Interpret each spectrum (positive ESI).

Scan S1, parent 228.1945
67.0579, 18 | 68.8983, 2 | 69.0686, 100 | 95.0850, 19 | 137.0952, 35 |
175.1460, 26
Ion formula probably C13H26NO2+. This spectrum alone may not be enough to confirm it. Estimated probability 0.61. Observed at 18.1 min.
Peak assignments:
- 95.0850: C7H11+ loss of C6H15NO2
- 69.0686: C5H9+ loss of C8H17NO2

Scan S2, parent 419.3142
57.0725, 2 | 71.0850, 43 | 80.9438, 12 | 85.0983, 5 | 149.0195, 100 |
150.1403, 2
Ion formula probably C26H43O4+. This spectrum alone may not be enough to confirm it. Much of the strong signal is not assigned to this ion. Observed at 25.8 min.

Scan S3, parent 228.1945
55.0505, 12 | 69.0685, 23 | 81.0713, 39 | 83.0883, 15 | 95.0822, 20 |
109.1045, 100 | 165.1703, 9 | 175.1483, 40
Ion formula probably C13H26NO2+. A better scan would help confirm this. Much of the strong signal is not assigned to this ion. Observed at 23.5 min.

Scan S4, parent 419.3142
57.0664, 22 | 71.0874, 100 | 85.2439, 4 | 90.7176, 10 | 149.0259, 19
Ion formula C26H43O4+; adduct and structure open. Much of the strong signal is not assigned to this ion. Observed at 21.2 min.

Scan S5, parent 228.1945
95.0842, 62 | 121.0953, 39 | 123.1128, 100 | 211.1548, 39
Ion formula probably C13H26NO2+. A better scan would help confirm this. Much of the strong signal is not assigned to this ion. Observed at 19.8 min.

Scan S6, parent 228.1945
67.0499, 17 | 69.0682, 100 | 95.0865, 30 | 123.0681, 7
Ion formula probably C13H26NO2+. A better scan would help confirm this. Much of the strong signal is not assigned to this ion. Observed at 20.4 min.

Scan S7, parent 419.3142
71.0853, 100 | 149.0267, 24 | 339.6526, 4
Tentatively Diisononyl phthalate, CC(C)CCCCCCOC(=O)c1ccccc1C(=O)OCCCCCCC(C)C or a related isomer (C26H42O4, [M+H]+). Class: Benzene and substituted derivatives. Estimated probability 0.52. Observed at 18.8 min.
Peak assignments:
- 71.0853: C5H11+
Chance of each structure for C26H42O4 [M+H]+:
- Diisononyl phthalate, CC(C)CCCCCCOC(=O)c1ccccc1C(=O)OCCCCCCC(C)C 0.34
- Bis(3,5,5-trimethylhexyl) phthalate, CC(CCOC(=O)c1ccccc1C(=O)OCCC(C)CC(C)(C)C)CC(C)(C)C 0.07
- none of these 0.59

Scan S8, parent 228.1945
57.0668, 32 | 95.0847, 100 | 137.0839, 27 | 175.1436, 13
Ion formula probably C13H26NO2+. Estimated probability 0.51. Observed at 23.2 min.
Peak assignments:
- 95.0847: C7H11+ loss of C6H15NO2

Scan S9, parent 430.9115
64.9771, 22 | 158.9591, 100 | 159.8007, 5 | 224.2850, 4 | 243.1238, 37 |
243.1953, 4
Reads as inorganic or metal-containing ion. Estimated probability 0.65. Observed at 19.3 min.

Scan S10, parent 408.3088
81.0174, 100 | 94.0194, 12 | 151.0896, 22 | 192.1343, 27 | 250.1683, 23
Tentative formulas, best first: C24H42NO4+ (54% of fragment height). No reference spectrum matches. Observed at 19.2 min.

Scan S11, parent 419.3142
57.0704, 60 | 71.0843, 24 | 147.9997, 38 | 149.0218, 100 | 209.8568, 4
Ion formula probably C26H43O4+. Class: Benzene and substituted derivatives. A better scan would help confirm this. Estimated probability 0.90. Observed at 20.5 min.
Peak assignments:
- 149.0218: C8H5O3+
- 71.0843: C5H11+
- 57.0704: C4H9+
Chance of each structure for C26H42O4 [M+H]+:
- Diisononyl phthalate, CC(C)CCCCCCOC(=O)c1ccccc1C(=O)OCCCCCCC(C)C 0.28
- Dinonyl phthalate, CCCCCCCCCOC(=O)c1ccccc1C(=O)OCCCCCCCCC 0.04
- Octyl decyl phthalate, CCCCCCCCCCOC(=O)c1ccccc1C(=O)OCCCCCCCC 0.03
- none of these 0.65

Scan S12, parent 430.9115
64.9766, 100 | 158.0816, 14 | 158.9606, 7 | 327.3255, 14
Reads as inorganic or metal-containing ion. Estimated probability 0.65. Observed at 25.9 min.

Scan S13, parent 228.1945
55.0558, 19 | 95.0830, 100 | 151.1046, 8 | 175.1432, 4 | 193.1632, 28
Ion formula probably C13H26NO2+. A better scan would help confirm this. Much of the strong signal is not assigned to this ion. Observed at 21.2 min.

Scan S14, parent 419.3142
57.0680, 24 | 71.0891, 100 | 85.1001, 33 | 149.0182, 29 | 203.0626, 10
Ion formula C26H43O4+; adduct and structure open. A better scan would help confirm this. Much of the strong signal is not assigned to this ion. Observed at 19.6 min.

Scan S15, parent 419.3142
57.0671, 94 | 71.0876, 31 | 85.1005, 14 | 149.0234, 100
Ion formula C26H43O4+; adduct and structure open. A better scan would help confirm this. Much of the strong signal is not assigned to this ion. Observed at 24.8 min.

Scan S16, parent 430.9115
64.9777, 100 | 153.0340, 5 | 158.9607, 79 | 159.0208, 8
Reads as inorganic or metal-containing ion. Estimated probability 0.65. Observed at 21.6 min.

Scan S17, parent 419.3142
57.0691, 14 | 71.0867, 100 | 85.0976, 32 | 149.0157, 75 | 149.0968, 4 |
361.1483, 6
Ion formula probably C26H43O4+. Observed at 22.0 min.

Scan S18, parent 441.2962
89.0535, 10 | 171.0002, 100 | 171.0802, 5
Ion formula probably C26H42NaO4+. Much of the strong signal is not assigned to this ion. Observed at 18.2 min.

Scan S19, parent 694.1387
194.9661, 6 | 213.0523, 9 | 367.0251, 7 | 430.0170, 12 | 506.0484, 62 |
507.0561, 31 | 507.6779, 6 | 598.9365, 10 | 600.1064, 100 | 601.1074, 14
Ion formula probably C36H31N3O6P3+. A better scan would help confirm this. Observed at 21.2 min.

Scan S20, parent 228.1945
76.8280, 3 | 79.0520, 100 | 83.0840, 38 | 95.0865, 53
Ion formula probably C13H26NO2+. Much of the strong signal is not assigned to this ion. Observed at 21.9 min.

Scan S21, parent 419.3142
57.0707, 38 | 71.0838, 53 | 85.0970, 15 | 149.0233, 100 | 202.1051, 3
Ion formula probably C26H43O4+. A better scan would help confirm this. Observed at 18.1 min.

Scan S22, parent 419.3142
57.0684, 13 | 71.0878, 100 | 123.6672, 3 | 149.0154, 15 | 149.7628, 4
Ion formula probably C26H43O4+. Much of the strong signal is not assigned to this ion. Observed at 24.2 min.

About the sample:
Instrument: 6530A Q-TOF LC/MS
Preparation in this study: Standards analysed by LC-MS/MS on an Agilent 6530A Q-TOF with collision energies of 10, 20 and 30 eV.
Material: schizokinen (precursor m/z 421)
Run type: standard
Study: Schizokinen and its analogues - MS2 - molecular networking
Tags: Schizokinen derivatives MS2
